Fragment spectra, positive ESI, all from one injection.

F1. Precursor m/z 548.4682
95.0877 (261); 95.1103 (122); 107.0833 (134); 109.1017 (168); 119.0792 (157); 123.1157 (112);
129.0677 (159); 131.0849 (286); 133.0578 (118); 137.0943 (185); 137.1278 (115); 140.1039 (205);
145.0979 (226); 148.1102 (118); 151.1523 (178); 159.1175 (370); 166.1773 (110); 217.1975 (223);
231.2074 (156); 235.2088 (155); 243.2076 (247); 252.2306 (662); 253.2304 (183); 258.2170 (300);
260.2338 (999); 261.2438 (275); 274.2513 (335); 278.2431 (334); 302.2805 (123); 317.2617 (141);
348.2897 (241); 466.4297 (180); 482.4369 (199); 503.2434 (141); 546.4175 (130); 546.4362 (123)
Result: Ion formula probably C34H62NO4+. RT 8.8 min.

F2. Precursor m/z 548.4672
109.0995 (98); 117.0726 (63); 119.0851 (68) C9H11+; 121.0923 (51); 123.1138 (99); 131.0822 (89);
133.0990 (57); 135.1188 (62); 145.1055 (65); 146.1026 (69); 159.0904 (62); 159.1155 (76);
175.1554 (69); 176.1440 (54) C12H18N+; 180.1741 (65) C12H22N+; 191.1790 (63) C14H23+; 207.2155 (72); 215.1822 (67);
217.1972 (116) C16H25+; 218.1968 (58); 235.2080 (64); 243.2131 (151); 248.2325 (100); 252.2303 (436) C16H30NO+;
253.2384 (112); 260.2379 (999) C18H30N+; 261.2387 (181); 278.2476 (310) C18H32NO+; 288.2655 (66); 316.2629 (53) C21H34NO+;
348.2929 (58) C22H38NO2+; 466.4430 (55) C33H56N+; 467.4491 (69); 494.4345 (128) C34H56NO+; 512.4406 (69); 513.4378 (57)
Result: Ion formula probably C34H62NO4+. Confidence 0.86. RT 8.8 min.

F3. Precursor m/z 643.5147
105.0665 (94) C3H9N2O2+; 108.9894 (120); 121.0982 (103) C4H13N2O2+; 126.0229 (141); 147.0779 (123); 149.1337 (117) C11H17+;
151.0712 (92); 173.1183 (132); 189.1068 (141); 191.1828 (123); 198.1002 (98); 231.1732 (135) C16H23O+;
248.1401 (104) C11H23NO3P+; 262.2535 (930) C18H32N+; 263.2673 (127); 280.2587 (376); 290.2462 (142) C19H32NO+; 296.1847 (101);
303.2677 (94) C21H35O+; 329.2182 (96) C13H34N2O5P+; 331.2831 (98); 334.3153 (108); 335.2590 (104); 349.2511 (114);
373.2623 (101) C19H38N2O3P+; 377.3159 (108); 473.4048 (137); 474.4060 (96) C27H57NO3P+; 498.4673 (103) C34H60NO+; 500.4864 (999) C34H62NO+;
501.4913 (366); 503.3788 (108); 518.4985 (365); 613.4621 (96); 613.4975 (103); 641.4781 (298)
Result: Ion formula probably C36H72N2O5P+. A better scan would help confirm this. Confidence 0.69. RT 8.9 min.
Possible structures for C36H71N2O5P [M+H]+ (probability): 0.27 CCCCCCCCCC=CCCC=CC(O)C(COP(=O)(O)CCN)NC(=O)CCCCCCCCCCCCCCC | 0.73 something else

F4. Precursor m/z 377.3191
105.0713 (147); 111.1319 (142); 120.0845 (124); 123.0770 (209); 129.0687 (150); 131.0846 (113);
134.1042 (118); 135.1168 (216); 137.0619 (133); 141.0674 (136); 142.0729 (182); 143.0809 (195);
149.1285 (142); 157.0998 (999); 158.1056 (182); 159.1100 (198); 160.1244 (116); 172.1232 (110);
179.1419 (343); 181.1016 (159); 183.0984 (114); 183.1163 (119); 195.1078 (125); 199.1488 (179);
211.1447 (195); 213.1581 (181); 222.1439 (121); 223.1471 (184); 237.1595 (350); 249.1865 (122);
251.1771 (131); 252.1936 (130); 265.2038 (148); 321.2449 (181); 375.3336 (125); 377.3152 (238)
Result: Ion formula probably C28H41+. A better scan would help confirm this. Some main peaks are unassigned, so the spectrum may be mixed. RT 8.9 min.

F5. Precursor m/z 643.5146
97.1040 (165); 123.0508 (170); 126.0207 (225); 133.0995 (120); 133.1093 (160); 137.0975 (138) C9H13O+;
171.1145 (148); 193.1233 (188) C12H17O2+; 197.0857 (257); 197.1330 (171) C15H17+; 238.1772 (183); 246.0698 (132);
250.1577 (176); 251.1853 (130); 254.1499 (122) C10H25NO4P+; 262.2509 (383) C18H32N+; 263.2366 (150) C18H31O+; 263.2590 (280);
264.0624 (178); 280.2631 (729) C18H34NO+; 313.1520 (176); 319.2160 (179); 342.2373 (128); 433.2175 (130);
446.4293 (168); 471.3130 (148); 478.3421 (145); 500.4788 (999); 501.4885 (523); 501.6531 (143);
518.4941 (907) C34H64NO2+; 519.4938 (551); 554.4020 (145); 607.4826 (123); 640.3467 (150); 641.4645 (316)
Result: Ion formula probably C36H72N2O5P+. A better scan would help confirm this. Confidence 0.68. RT 8.9 min.
Possible structures for C36H71N2O5P [M+H]+ (probability): 0.27 CCCCCCCCCC=CCCC=CC(O)C(COP(=O)(O)CCN)NC(=O)CCCCCCCCCCCCCCC | 0.73 something else

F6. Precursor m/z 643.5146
95.0837 (110); 106.0772 (112); 107.0922 (142); 119.0825 (166) C4H11N2O2+; 121.1004 (109) C9H13+; 123.1156 (130) C9H15+;
127.0208 (122); 133.1008 (340) C10H13+; 134.1078 (127); 136.1075 (156); 152.0311 (114); 163.1465 (161);
179.1453 (118); 205.0794 (242); 215.1047 (124) C7H20O5P+; 262.2567 (282); 280.2604 (198); 303.1555 (117);
319.2259 (147); 324.3166 (124); 359.2757 (112); 362.2429 (157) C18H37NO4P+; 374.2370 (141); 382.0074 (107);
416.3164 (242); 417.3276 (110) C22H46N2O3P+; 468.4594 (115) C33H58N+; 500.4778 (999); 501.4837 (444); 502.4863 (151);
518.4894 (639); 519.4811 (277); 617.5111 (112); 626.5062 (118); 641.4626 (162); 643.5100 (264)
Result: Ion formula probably C36H72N2O5P+. A better scan would help confirm this. Confidence 0.67. RT 8.9 min.
Possible structures for C36H71N2O5P [M+H]+ (probability): 0.27 CCCCCCCCCC=CCCC=CC(O)C(COP(=O)(O)CCN)NC(=O)CCCCCCCCCCCCCCC | 0.73 something else

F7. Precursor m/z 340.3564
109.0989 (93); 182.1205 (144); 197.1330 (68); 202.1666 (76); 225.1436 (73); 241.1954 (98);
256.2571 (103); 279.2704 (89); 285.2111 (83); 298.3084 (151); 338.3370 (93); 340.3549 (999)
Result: Ion formula probably C22H46NO+. A better scan would help confirm this. RT 8.9 min.

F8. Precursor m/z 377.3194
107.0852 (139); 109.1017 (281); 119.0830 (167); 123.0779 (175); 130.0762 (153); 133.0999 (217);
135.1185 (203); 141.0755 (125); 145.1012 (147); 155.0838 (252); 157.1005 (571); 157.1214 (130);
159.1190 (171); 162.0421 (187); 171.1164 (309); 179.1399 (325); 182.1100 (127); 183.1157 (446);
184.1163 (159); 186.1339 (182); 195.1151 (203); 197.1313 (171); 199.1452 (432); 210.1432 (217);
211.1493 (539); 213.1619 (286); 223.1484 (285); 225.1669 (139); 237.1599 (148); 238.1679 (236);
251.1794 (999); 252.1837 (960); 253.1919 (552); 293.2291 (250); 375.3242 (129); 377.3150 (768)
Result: Fragments with one fitting formula: 145.1012 C11H13+, 109.1017 C8H13+. No formula scored well. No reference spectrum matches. RT 9.0 min.

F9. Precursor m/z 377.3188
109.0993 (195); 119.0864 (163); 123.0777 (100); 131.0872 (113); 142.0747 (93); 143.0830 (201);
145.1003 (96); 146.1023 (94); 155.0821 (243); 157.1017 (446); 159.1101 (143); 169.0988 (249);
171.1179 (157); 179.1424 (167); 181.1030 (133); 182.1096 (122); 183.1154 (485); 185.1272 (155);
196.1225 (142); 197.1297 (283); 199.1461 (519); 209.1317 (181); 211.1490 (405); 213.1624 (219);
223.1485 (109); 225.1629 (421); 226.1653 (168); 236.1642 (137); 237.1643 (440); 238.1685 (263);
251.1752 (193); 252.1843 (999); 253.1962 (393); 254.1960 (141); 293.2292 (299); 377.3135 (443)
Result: Ion formula probably C28H41+. Another ion of the same compound would help confirm this. Some main peaks are unassigned, so the spectrum may be mixed. RT 9.0 min.

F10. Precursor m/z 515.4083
135.1435 (37); 147.1149 (64); 153.1290 (38); 179.1420 (478) C12H19O+; 180.1500 (54); 187.1071 (35);
215.1450 (31); 229.1223 (71) C15H17O2+; 230.1267 (32); 245.1924 (30); 259.2082 (35); 268.2534 (30);
271.2133 (40); 273.1818 (56); 286.1903 (97); 287.1974 (29); 293.2181 (35); 299.2027 (103) C20H27O2+;
305.2529 (33); 315.3036 (30); 317.9366 (33); 321.2444 (29); 331.2621 (110) C22H35O2+; 342.2528 (31);
343.1674 (33); 343.2623 (999) C23H35O2+; 344.2704 (340); 345.2688 (106); 349.2737 (581) C22H37O3+; 350.2755 (104);
351.2744 (65); 352.6758 (29); 425.4009 (30); 482.3734 (30); 513.3889 (241); 515.4082 (60) precursor
Result: Ion formula probably C33H55O4+. Confidence 0.50. RT 9.1 min.

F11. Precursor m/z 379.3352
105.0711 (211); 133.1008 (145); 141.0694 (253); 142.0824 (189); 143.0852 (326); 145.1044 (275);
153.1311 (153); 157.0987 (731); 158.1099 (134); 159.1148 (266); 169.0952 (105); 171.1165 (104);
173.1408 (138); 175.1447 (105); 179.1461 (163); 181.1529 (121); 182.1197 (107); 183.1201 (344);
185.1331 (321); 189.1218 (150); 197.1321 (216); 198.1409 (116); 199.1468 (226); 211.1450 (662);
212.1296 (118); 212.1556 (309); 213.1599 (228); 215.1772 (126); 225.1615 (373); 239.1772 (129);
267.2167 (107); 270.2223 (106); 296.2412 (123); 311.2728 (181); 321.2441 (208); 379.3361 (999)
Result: Ion formula probably C28H43+. Some main peaks are unassigned, so the spectrum may be mixed. RT 9.2 min.

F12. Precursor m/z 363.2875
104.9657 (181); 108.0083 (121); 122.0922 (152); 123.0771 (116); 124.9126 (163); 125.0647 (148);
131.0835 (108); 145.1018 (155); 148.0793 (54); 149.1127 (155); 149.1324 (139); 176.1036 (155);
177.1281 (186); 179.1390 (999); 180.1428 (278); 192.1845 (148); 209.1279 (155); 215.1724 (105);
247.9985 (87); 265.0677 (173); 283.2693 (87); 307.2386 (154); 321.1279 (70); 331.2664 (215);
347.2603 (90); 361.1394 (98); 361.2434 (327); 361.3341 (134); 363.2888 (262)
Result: Ion formula probably C23H39O3+. A better scan would help confirm this. Some main peaks are unassigned, so the spectrum may be mixed. RT 9.2 min.

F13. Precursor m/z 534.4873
95.0838 (184); 105.0701 (62) C8H9+; 109.0669 (69); 111.0724 (54); 112.0758 (54) C6H10NO+; 118.0776 (67);
119.0830 (97); 122.0979 (65) C8H12N+; 123.1157 (71) C9H15+; 131.0656 (52); 131.0904 (58); 133.1043 (79);
134.0885 (52); 135.1012 (65) C6H15O3+; 143.0855 (46) C11H11+; 145.1030 (121); 146.1008 (61); 149.1237 (46);
154.1577 (117); 159.1228 (58); 180.1867 (54); 201.8664 (63); 244.2078 (60) C17H26N+; 256.2644 (173) C16H34NO+;
260.1879 (57); 260.2362 (999) C18H30N+; 260.2998 (48); 261.2395 (314); 262.2445 (139); 262.7398 (50);
263.2585 (58); 278.2498 (154) C18H32NO+; 279.2506 (143); 363.7859 (109); 365.1724 (45); 453.7728 (50)
Result: Ion formula probably C34H64NO3+. Confidence 0.89. RT 9.2 min.

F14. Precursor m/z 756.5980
97.0324 (63); 111.1159 (83) C8H15+; 115.0408 (48); 117.0769 (52); 121.0987 (94); 124.0848 (53);
135.1138 (46); 139.0748 (39); 143.1248 (40); 151.0807 (39); 151.1483 (60) C11H19+; 259.2406 (139) C19H31+;
276.2670 (999) C19H34N+; 277.2726 (217); 294.2747 (104); 300.2965 (73); 302.2471 (39); 339.2511 (73) C20H35O4+;
341.3238 (38); 353.2033 (45); 366.3433 (113); 367.3028 (53) C26H39O+; 367.3452 (57); 369.2331 (59);
394.2274 (38); 396.3411 (86); 436.2226 (48); 445.2927 (37); 559.5212 (50) C41H67+; 560.5383 (56) C37H70NO2+;
576.5322 (50) C37H70NO3+; 577.5207 (100) C37H69O4+; 585.4928 (44); 586.4360 (37); 591.4793 (52) C33H67O8+; 738.5962 (67)
Result: Likely the lipid HexCer 37:2;O3 (C43H81NO9, [M+H]+). Confidence 0.75. RT 9.3 min.

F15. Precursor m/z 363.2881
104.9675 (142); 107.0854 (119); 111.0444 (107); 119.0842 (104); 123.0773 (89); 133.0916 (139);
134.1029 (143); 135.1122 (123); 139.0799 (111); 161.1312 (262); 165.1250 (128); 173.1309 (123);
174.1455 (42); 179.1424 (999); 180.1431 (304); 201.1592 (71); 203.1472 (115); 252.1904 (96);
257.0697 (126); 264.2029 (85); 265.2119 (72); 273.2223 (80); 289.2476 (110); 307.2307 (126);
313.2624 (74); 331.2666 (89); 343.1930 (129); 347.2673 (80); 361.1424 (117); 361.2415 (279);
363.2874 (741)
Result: Ion formula probably C23H39O3+. RT 9.3 min.

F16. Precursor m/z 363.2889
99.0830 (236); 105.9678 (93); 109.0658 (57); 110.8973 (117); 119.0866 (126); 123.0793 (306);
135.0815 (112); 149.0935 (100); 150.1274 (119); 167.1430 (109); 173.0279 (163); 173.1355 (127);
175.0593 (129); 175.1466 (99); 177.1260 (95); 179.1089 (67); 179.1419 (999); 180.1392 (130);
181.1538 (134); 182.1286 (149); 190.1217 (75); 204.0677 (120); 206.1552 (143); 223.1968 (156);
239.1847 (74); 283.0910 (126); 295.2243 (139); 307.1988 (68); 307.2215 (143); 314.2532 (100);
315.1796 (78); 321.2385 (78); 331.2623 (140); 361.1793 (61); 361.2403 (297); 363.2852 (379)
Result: Ion formula probably C23H39O3+. RT 9.4 min.

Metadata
Source: Oculina patagonica
Acquired on: maXis
Study design: Oculina patagonica corals and the pathogens Vibrio mediterranei and Vibrio coralliilyticus were studied alone and together, in petri-dish cultures and in coral experiments at 20 and 28 °C. Corals were uninfected, infected, or exposed to vibrios enclosed in dialysis membranes. The aim was to see how Vibrio competition changes coral metabolomes.
Material: coral tissue
Method: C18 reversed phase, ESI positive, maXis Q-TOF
Treatment: coral with the two vibrios in separate membranes
Setting: 28 °C
Project: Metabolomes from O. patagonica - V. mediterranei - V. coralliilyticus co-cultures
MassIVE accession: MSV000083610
